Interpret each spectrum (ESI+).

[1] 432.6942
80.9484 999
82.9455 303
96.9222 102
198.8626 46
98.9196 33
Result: Likely inorganic or metal-containing ion. Observed at 0.6 min.

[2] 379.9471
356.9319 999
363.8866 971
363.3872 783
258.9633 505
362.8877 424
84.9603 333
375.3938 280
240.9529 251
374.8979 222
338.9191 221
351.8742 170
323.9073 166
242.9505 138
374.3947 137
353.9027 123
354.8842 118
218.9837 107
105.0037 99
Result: Likely inorganic or metal-containing ion. Observed at 0.6 min.

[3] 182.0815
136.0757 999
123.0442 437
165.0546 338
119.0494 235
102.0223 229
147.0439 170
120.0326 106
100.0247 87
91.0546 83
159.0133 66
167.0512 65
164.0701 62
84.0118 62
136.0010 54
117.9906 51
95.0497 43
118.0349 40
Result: [M+H]+ of C9H11NO3, probably Tyrosine, NC(Cc1ccc(O)cc1)C(=O)O. Observed at 0.8 min.
Peak formulas, by exact mass: 91.0546 C7H7+ benzyl/tropylium; 95.0497 C6H7O+; 119.0494 C8H7O+; 123.0442 C7H7O2+; 136.0757 C8H10NO+ tyrosine immonium; 147.0439 C9H7O2+; 164.0701 C9H10NO2+; 165.0546 C9H9O3+
Possible structures for C9H11NO3 [M+H]+ (probability): 0.77 Tyrosine, NC(Cc1ccc(O)cc1)C(=O)O; 0.23 something else

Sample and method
Source given for the study: environmental samples
Mass spectrometer: Q Exactive
Material: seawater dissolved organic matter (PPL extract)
Setting: shipboard incubation experiment
Method: LC-MS/MS positive mode, Q Exactive
Project: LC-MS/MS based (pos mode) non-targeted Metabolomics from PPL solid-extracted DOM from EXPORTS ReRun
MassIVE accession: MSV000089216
